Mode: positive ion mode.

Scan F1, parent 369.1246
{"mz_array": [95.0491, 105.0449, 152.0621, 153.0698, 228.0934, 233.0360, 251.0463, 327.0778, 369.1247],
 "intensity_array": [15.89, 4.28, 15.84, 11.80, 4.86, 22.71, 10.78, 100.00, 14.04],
 "annotation": ["C6H7O+", "", "C12H8+•", "C12H9+", "", "C12H10O3P+", "C12H12O4P+", "C18H16O4P+", "precursor"]}
ID: [M+H]+ of C21H21O4P; a weak lead is diphenyl (4-propan-2-ylphenyl) phosphate, CC(C)c1ccc(OP(=O)(Oc2ccccc2)Oc2ccccc2)cc1 or something close to it. Likely class: Organic phosphoric acids and derivatives. RT 469 s.
Structure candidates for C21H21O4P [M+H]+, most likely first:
2-Isopropylphenyl diphenyl phosphate, CC(C)c1ccccc1OP(=O)(Oc1ccccc1)Oc1ccccc1 (30%)
diphenyl (4-propan-2-ylphenyl) phosphate, CC(C)c1ccc(OP(=O)(Oc2ccccc2)Oc2ccccc2)cc1 (19%)
diphenyl (3-propan-2-ylphenyl) phosphate, CC(C)c1cccc(OP(=O)(Oc2ccccc2)Oc2ccccc2)c1 (3%)
not listed (48%)

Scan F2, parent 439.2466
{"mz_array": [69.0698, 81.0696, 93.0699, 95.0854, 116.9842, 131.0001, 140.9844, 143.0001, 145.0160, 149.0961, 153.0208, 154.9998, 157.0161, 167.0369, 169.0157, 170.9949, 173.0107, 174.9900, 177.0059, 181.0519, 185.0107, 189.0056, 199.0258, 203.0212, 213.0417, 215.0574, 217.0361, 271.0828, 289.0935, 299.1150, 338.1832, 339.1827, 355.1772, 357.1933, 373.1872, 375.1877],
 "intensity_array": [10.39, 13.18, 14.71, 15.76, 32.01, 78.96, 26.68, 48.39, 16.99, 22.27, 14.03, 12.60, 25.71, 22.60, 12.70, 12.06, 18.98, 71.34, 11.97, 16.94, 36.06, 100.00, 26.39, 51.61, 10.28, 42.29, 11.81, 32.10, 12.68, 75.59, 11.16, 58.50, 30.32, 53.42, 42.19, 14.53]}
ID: Fragments with one fitting formula: 149.0961 C10H13O+, 95.0854 C7H11+, 93.0699 C7H9+, 81.0696 C6H9+, 69.0698 C5H9+. RT 470 s.

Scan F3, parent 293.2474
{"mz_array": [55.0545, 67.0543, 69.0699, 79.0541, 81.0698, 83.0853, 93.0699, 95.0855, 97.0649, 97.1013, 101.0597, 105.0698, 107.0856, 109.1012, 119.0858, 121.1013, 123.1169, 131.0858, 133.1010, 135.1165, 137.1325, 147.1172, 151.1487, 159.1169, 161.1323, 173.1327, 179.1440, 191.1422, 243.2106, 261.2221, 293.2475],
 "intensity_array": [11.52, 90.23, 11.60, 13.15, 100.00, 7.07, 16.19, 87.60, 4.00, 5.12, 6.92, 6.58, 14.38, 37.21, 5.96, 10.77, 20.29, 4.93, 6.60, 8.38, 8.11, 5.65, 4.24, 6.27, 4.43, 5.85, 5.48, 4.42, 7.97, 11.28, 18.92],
 "annotation": ["C4H7+", "C5H7+", "C5H9+", "C6H7+", "C6H9+", "C6H11+", "C7H9+", "C7H11+", "C6H9O+", "C7H13+", "C5H9O2+", "C8H9+", "C8H11+", "C8H13+", "C9H11+", "C9H13+", "C9H15+", "C10H11+", "C10H13+", "C10H15+", "C10H17+", "C11H15+", "C11H19+", "C12H15+", "C12H17+", "", "C12H19O+", "C13H19O+", "C18H27+", "C18H29O+", "precursor"]}
ID: Tentatively the lipid FA 18:3 methyl ester (C19H32O2, [M+H]+). RT 472 s.

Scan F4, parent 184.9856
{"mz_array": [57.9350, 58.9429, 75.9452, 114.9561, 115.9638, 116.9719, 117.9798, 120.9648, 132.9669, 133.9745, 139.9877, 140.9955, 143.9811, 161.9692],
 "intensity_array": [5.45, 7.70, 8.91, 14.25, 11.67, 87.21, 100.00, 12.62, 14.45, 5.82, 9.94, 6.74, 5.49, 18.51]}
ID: Reads as inorganic or metal-containing ion. RT 473 s.

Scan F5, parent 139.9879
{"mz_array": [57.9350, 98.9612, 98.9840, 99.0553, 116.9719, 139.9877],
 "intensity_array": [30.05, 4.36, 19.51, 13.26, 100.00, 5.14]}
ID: Reads as inorganic or metal-containing ion. A better scan would help confirm this. RT 475 s.

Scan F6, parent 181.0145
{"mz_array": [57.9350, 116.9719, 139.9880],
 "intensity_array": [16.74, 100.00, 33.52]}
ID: Reads as inorganic or metal-containing ion. RT 479 s.

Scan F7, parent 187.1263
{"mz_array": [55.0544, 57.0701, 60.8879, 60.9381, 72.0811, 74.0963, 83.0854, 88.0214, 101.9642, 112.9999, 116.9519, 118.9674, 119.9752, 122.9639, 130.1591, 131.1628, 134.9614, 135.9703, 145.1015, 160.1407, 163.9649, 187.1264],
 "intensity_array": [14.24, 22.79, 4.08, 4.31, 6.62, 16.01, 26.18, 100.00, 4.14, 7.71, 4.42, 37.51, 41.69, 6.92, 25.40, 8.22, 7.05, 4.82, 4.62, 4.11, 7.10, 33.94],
 "annotation": ["C4H7+", "C4H9+", "", "", "C4H10N+", "C4H12N+", "C6H11+ from *C1CCCCC1", "C3H6NS+", "", "", "", "", "", "", "", "", "", "", "", "", "", "precursor"]}
ID: Likely 3-cyclohexyl-1,1-dimethylthiourea, CN(C)C(=S)NC1CCCCC1 (C9H18N2S, [M+H]+). RT 482 s.
Structure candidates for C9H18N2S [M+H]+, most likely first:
3-cyclohexyl-1,1-dimethylthiourea, CN(C)C(=S)NC1CCCCC1 (71%)
not listed (29%)

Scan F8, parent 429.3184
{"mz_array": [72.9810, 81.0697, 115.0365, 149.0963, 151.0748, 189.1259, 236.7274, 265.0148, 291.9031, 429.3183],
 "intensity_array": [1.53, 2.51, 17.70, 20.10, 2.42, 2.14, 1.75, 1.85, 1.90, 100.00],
 "annotation": ["", "C6H9+", "C3H8NaO3+", "C10H13O+", "C9H11O2+", "", "", "", "", "precursor"]}
ID: C22H46NaO6+; most likely C22H46O6 as [M+Na]+. No structure assigned. RT 483 s.

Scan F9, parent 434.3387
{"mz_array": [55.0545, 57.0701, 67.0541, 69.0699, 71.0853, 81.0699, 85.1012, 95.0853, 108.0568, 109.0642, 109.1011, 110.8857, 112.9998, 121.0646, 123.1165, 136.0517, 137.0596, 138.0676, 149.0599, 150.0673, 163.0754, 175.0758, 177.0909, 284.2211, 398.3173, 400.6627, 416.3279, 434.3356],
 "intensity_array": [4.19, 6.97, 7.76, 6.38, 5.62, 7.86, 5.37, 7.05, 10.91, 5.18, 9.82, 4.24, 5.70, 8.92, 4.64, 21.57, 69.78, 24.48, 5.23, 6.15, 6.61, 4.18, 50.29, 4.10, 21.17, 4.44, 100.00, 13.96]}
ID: Losses from the precursor: H2O to 416.3279, 2 H2O to 398.3173. Fragments with one fitting formula: 121.0646 C8H9O+, 109.1011 C8H13+, 95.0853 C7H11+, 85.1012 C6H13+, 81.0699 C6H9+, 71.0853 C5H11+, 69.0699 C5H9+, 67.0541 C5H7+, 57.0701 C4H9+. Tentative formulas, best first: C23H49NO4P+ 0.43; C25H44N3O3+ 0.16. RT 483 s.

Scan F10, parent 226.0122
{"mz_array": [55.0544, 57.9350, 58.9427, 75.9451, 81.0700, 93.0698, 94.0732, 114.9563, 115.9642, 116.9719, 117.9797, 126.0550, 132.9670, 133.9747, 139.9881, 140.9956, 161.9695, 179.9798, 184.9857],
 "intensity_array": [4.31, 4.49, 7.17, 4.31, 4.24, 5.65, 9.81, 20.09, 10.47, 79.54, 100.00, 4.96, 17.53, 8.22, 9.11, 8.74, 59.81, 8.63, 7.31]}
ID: Reads as inorganic or metal-containing ion. RT 485 s.

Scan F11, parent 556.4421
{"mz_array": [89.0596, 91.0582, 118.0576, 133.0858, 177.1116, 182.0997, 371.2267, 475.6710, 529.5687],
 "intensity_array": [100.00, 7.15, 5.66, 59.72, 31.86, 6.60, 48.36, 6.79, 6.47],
 "annotation": ["C4H9O2+", "", "", "C6H13O3+", "C8H17O4+", "", "C16H35O9+", "", ""]}
ID: [M+NH4]+ of C28H58O9; probably Octaethylene glycol monododecyl ether, CCCCCCCCCCCCOCCOCCOCCOCCOCCOCCOCCOCCO or a near isomer. Likely class: Organooxygen compounds. RT 486 s.
Structure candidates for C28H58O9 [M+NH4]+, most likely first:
Octaethylene glycol monododecyl ether, CCCCCCCCCCCCOCCOCCOCCOCCOCCOCCOCCOCCO (74%)
not listed (26%)

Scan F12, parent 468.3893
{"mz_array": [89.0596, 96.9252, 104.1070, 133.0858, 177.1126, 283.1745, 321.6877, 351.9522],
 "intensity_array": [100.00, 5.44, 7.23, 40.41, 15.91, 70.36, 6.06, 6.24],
 "annotation": ["", "", "", "", "", "C12H27O7+", "", ""]}
ID: C24H54NO7+; most likely C24H50O7 as [M+NH4]+. No structure assigned. Likely class: Organooxygen compounds. RT 487 s.
Structure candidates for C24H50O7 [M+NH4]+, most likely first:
Hexaethylene glycol monododecyl ether, CCCCCCCCCCCCOCCOCCOCCOCCOCCOCCO (15%)
CCCCCCCCCCC(C)OCCOCCOCCOCCOCCOCCO (in silico) (5%)
CCCCCCCC(CCCC)OCCOCCOCCOCCOCCOCCO (4%)
not listed (76%)

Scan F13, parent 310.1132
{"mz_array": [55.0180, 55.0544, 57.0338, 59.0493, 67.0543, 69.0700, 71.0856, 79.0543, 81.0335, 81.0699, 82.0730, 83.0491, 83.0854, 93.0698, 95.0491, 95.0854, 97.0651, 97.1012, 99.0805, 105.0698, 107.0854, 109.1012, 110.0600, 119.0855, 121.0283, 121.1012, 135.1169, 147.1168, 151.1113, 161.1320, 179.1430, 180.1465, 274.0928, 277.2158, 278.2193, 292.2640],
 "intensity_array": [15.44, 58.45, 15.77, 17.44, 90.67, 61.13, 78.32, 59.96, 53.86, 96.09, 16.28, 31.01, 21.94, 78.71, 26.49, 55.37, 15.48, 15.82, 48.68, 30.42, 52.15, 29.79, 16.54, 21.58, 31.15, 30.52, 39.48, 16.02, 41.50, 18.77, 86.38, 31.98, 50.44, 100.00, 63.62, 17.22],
 "annotation": ["C3H3O+", "C4H7+", "C3H5O+", "C3H7O+", "C5H7+", "C5H9+", "C5H11+", "C6H7+", "C5H5O+", "C6H9+", "", "C5H7O+", "C6H11+", "C7H9+", "C6H7O+", "C7H11+", "C6H9O+", "C7H13+", "C6H11O+", "C8H9+", "C8H11+", "C8H13+", "C6H8NO+", "C9H11+", "C7H5O2+", "C9H13+", "C10H15+", "", "C10H15O+", "", "", "", "C11H16NO7+", "", "", ""]}
ID: Ion formula C11H20NO9+; adduct and structure open. Likely class: Organooxygen compounds. A better scan would help confirm this. RT 491 s.

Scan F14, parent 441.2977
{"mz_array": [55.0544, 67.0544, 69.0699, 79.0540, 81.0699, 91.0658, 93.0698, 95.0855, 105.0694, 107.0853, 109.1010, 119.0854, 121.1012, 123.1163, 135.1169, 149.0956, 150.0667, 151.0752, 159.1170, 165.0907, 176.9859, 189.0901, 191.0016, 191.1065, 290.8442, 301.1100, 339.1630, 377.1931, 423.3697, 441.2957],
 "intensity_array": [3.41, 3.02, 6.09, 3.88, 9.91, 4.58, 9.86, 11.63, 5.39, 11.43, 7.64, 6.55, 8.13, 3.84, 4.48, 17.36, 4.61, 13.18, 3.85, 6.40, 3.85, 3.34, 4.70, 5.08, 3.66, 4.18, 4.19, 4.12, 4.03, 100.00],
 "annotation": ["C4H7+", "C5H7+", "C5H9+", "C6H7+", "C6H9+", "", "C7H9+", "C7H11+", "C8H9+", "C8H11+", "C8H13+", "C9H11+", "C9H13+", "C9H15+", "C10H15+", "C10H13O+", "C9H10O2+•", "C9H11O2+", "C12H15+", "C10H13O2+", "", "C12H13O2+", "", "C12H15O2+", "", "", "", "", "", "precursor"]}
ID: C26H42NaO4+; most likely C26H42O4 as [M+Na]+. No structure assigned. RT 492 s.
Structure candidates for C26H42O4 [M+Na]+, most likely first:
Maxacalcitol, C=C1C(=CC=C2CCCC3(C)C2CCC3C(C)OCCC(C)(C)O)CC(O)CC1O (38%)
CCC1C(=O)C2C3CCC(C(C)CCC(=O)O)C3(C)CCC2C2(C)CCC(O)CC12 (10%)
CC(CCCC(C)(C)O)C1CCC2C(=CC=C3CC(O)CC(O)C3=O)CCCC21C (6%)
not listed (46%)

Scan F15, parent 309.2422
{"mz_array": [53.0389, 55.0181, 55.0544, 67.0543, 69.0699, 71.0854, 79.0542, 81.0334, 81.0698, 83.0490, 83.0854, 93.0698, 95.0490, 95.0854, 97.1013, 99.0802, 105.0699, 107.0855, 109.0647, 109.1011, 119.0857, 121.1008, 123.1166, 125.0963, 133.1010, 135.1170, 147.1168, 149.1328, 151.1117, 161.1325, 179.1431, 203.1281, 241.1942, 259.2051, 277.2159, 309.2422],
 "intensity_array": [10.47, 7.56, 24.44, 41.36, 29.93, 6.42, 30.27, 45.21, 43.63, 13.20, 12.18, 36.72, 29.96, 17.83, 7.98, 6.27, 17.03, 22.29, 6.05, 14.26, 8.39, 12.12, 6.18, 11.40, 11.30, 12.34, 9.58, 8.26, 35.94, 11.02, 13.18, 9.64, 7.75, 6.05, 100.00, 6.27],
 "annotation": ["C4H5+", "C3H3O+", "C4H7+", "C5H7+", "C5H9+", "C5H11+", "C6H7+", "C5H5O+", "C6H9+", "C5H7O+", "C6H11+", "C7H9+", "C6H7O+", "C7H11+", "C7H13+", "C6H11O+", "C8H9+", "C8H11+", "C7H9O+", "C8H13+", "C9H11+", "C9H13+", "C9H15+", "C8H13O+", "C10H13+", "C10H15+", "C11H15+", "C11H17+", "C10H15O+", "C12H17+", "C12H19O+", "", "C18H25+", "C18H27O+", "C18H29O2+", "precursor"]}
ID: Tentatively the lipid FA 18:3;O methyl ester (C19H32O3, [M+H]+). RT 495 s.

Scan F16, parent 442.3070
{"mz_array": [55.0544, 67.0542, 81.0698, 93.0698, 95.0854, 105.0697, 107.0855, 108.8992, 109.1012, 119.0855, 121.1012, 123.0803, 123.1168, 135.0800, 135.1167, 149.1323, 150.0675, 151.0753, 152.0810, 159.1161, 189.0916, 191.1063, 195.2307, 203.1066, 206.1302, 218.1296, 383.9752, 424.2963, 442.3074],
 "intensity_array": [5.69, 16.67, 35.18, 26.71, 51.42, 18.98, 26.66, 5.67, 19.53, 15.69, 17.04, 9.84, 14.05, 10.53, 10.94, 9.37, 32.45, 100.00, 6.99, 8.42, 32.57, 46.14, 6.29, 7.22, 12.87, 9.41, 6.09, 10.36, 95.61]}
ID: Losses from the precursor: H2O to 424.2963. Fragments with one fitting formula: 151.0753 C9H11O2+, 149.1323 C11H17+, 135.1167 C10H15+, 135.0800 C9H11O+, 123.1168 C9H15+, 123.0803 C8H11O+, 121.1012 C9H13+, 119.0855 C9H11+, 109.1012 C8H13+, 107.0855 C8H11+, 105.0697 C8H9+, 95.0854 C7H11+, 93.0698 C7H9+, 81.0698 C6H9+, 67.0542 C5H7+, 55.0544 C4H7+. Tentative formulas, best first: C24H45NO4P+ 0.40; C26H40N3O3+ 0.19. RT 497 s.

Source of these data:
Organism: Mus musculus
MS platform: Q Exactive
Sample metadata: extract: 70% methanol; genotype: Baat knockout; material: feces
Dataset: BAAT knockout mouse metabolome
